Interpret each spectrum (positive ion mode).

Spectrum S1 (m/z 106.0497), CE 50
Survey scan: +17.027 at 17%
strong (>30%): 60.0443 [C2H6NO+ (loss of CH2O2)]
medium (5-30%): 42.0337 [C2H4N+ (loss of CH2O2 + H2O)] 43.9006 88.0396 [C3H6NO2+ (loss of H2O)] 90.8984 98.0379
Call: Likely SERINE, NC(CO)C(=O)O (C3H7NO3, [M+H]+). Class: Carboxylic acids and derivatives. Retention time: 13.7 min.
Structure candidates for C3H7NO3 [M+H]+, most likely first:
72% SERINE, NC(CO)C(=O)O
28% not listed

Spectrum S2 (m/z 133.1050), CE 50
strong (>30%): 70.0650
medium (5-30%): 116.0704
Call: Likely formula C6H13NO2 ([M+H]+, ion C6H14NO2+). The selected precursor is its M+1 isotope peak. The spectrum may be mixed. Retention time: 13.7 min.

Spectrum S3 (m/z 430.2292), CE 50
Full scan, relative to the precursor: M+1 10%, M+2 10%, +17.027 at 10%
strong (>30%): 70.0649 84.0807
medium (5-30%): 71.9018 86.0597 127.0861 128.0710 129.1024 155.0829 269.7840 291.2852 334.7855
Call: Low-mass fragments fit 129.1024 C6H13N2O+, 128.0710 C6H10NO2+, 127.0861 C6H11N2O+, 86.0597 C4H8NO+, 84.0807 C5H10N+, 70.0649 C4H8N+. Often a marker: 84.0807 (lysine or pipecolate immonium), 70.0649 (proline immonium); isomers are possible. Tentative formulas, best first: C18H32N5O7+ 0.49. Retention time: 13.7 min.

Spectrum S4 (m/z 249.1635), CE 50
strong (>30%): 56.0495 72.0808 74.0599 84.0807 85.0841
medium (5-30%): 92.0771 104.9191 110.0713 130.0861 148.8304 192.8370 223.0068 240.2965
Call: Likely formula C10H21N3O4 ([M+H]+, ion C10H22N3O4+). Class: Carboxylic acids and derivatives. The selected precursor is its M+1 isotope peak. Retention time: 13.7 min.

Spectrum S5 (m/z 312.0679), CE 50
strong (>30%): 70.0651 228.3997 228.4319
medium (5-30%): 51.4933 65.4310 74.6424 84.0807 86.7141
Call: Composition C9H18N3O5S2+; not identified further. A better scan would help confirm this. Some main peaks are unassigned, so the spectrum may be mixed. Retention time: 13.7 min.

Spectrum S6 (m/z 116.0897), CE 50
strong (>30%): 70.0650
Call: Composition C5H11N2O+; not identified further. Class: Carboxylic acids and derivatives. The selected precursor is its M+1 isotope peak. The spectrum may be mixed. Retention time: 13.7 min.

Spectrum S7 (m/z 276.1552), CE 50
strong (>30%): 60.0555 70.0650 [C4H8N+] 74.0599 [C3H8NO+] 116.0704 [C5H10NO2+] 175.1188
medium (5-30%): 56.0494 [C3H6N+] 72.0806 [C4H10N+] 84.0442 [C4H6NO+] 84.0807 [C5H10N+] 100.0505 [C3H6N3O+] 112.0868 [C5H10N3+] 115.0865 [C5H11N2O+] 129.1021 [C6H13N2O+] 130.0974 [C5H12N3O+] 144.0771 [C5H10N3O2+] 158.0923 [C6H12N3O2+] 232.1397 259.1395
weak (<5%): 71.0493 [C4H7O+] 130.0858 [C6H12NO2+] 173.0923 [C7H13N2O3+] 215.1136
Call: Tentative composition C11H22N3O5+. The spectrum may be mixed. Retention time: 13.7 min.

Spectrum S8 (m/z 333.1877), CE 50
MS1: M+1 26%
strong (>30%): 58.0651 [C3H8N+] 70.0650 [C4H8N+] 84.0806 [C5H10N+] 91.0542 [C7H7+] 129.1021 [C6H13N2O+] 175.1196 [C6H15N4O2+] 333.1870 [C12H25N6O5+ precursor]
medium (5-30%): 52.9944 60.0555 74.0598 [C3H8NO+] 80.9601 92.0577 94.0773 113.0710 [C5H9N2O+] 116.0710 [C5H10NO2+] 131.0081 [C3H3N2O4+] 131.0819 [C5H11N2O2+] 158.0927 [C6H12N3O2+] 174.1263 225.0547 240.2716 241.2722 254.1230
Call: Likely formula C12H24N6O5 ([M+H]+, ion C12H25N6O5+). Class: Polypeptides. Retention time: 13.7 min.

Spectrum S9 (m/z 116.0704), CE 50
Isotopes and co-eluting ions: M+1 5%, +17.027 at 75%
strong (>30%): 70.0650 [C4H8N+ (loss of CH2O2)]
medium (5-30%): 116.0705 [C5H10NO2+ precursor]
Call: Composition C5H10NO2+; not identified further. This ion alone may not settle the call. Retention time: 13.8 min.

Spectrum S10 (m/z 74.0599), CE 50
strong (>30%): 56.0494 [C3H6N+ (loss of H2O)] 57.0334 [C3H5O+ (loss of NH3)] 74.0600 [C3H8NO+ precursor]
medium (5-30%): 46.0651 [C2H8N+ (loss of CO)] 57.0699
weak (<5%): 40.8062 42.0933 63.4496
Call: Likely formula C3H7NO ([M+H]+, ion C3H8NO+). Retention time: 13.8 min.
Structure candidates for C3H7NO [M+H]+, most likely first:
39% Aminoacetone, CC(=O)CN
9% Propanamide, CCC(N)=O
3% 2-aminoprop-2-en-1-ol, C=C(N)CO
49% not listed

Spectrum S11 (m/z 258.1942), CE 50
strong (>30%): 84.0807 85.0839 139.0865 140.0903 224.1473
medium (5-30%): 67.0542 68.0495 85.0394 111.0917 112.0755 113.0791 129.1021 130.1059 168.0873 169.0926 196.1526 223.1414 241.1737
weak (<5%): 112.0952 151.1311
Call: Low-mass fragments fit 139.0865 C7H11N2O+, 129.1021 C6H13N2O+, 111.0917 C6H11N2+, 85.0394 C3H5N2O+, 84.0807 C5H10N+, 68.0495 C4H6N+, 67.0542 C5H7+. Often a marker: 84.0807 (lysine or pipecolate immonium); isomers are possible. The spectrum may be mixed. Retention time: 13.8 min.

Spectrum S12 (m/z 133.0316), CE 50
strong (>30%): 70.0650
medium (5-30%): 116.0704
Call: No confident match or formula. The spectrum may be mixed. Retention time: 13.8 min.

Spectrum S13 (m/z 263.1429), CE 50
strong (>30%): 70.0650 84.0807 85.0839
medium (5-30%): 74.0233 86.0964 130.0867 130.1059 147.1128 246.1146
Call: Likely formula C10H19N3O5 ([M+H]+, ion C10H20N3O5+). The selected precursor is its M+1 isotope peak. The spectrum may be mixed. Retention time: 13.8 min.

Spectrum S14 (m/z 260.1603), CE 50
strong (>30%): 70.0651 [C4H8N+] 84.0807 [C5H10N+]
medium (5-30%): 56.0494 [C3H6N+] 82.0654 [C5H8N+] 86.0963 [C5H12N+] 128.0706 [C6H10NO2+] 129.1025 [C6H13N2O+] 130.0866 [C6H12NO2+] 147.1132 [C6H15N2O2+]
weak (<5%): 52.9132 145.0963 [C6H13N2O2+]
Call: Likely formula C11H21N3O4 ([M+H]+, ion C11H22N3O4+). The spectrum may be mixed. Retention time: 13.8 min.

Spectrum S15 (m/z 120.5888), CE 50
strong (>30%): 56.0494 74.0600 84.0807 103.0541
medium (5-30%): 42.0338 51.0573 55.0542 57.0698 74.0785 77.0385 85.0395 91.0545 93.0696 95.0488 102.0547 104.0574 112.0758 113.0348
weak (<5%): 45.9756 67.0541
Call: No annotation. The spectrum may be mixed. Retention time: 13.8 min.

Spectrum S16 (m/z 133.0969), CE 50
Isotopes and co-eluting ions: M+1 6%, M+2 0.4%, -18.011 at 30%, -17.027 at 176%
strong (>30%): 70.0650 [C4H8N+ (loss of CH5NO2)]
medium (5-30%): 87.0262 116.0705 [C5H10NO2+ (loss of NH3)]
weak (<5%): 61.0105 115.0867 [C5H11N2O+ (loss of H2O)]
Call: Likely Ornithine, NCCCC(N)C(=O)O (C5H12N2O2, [M+H]+). Class: Carboxylic acids and derivatives. Retention time: 13.8 min.
Structure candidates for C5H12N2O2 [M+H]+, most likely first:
83% Ornithine, NCCCC(N)C(=O)O
17% not listed

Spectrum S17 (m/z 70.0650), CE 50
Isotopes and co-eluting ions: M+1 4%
strong (>30%): 70.0650 [C4H8N+ precursor]
weak (<5%): 41.0385 [C3H5+ (loss of CH3N)] 43.0542 [C3H7+ (loss of HCN)] 68.0494
Call: Composition C4H8N+; not identified further. Possibly formed in the source. Retention time: 13.8 min.

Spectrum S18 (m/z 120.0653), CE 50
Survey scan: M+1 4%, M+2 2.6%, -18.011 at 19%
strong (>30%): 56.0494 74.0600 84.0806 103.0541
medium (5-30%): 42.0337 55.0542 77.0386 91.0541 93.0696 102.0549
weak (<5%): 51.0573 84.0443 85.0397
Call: Composition C4H10NO3+; not identified further. Retention time: 13.8 min.

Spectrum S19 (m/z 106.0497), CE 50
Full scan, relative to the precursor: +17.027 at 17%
strong (>30%): 60.0443 [C2H6NO+ (loss of CH2O2)]
medium (5-30%): 42.0338 [C2H4N+ (loss of CH2O2 + H2O)] 73.5710 88.0393 [C3H6NO2+ (loss of H2O)]
Call: Likely SERINE, NC(CO)C(=O)O (C3H7NO3, [M+H]+). Class: Carboxylic acids and derivatives. Retention time: 13.8 min.
Structure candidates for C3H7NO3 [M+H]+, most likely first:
72% SERINE, NC(CO)C(=O)O
28% not listed

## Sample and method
Acquired on: Thermo Orbitrap Exploris 240
Run type: pooled QC
This injection: material: Bacterial cells
Study: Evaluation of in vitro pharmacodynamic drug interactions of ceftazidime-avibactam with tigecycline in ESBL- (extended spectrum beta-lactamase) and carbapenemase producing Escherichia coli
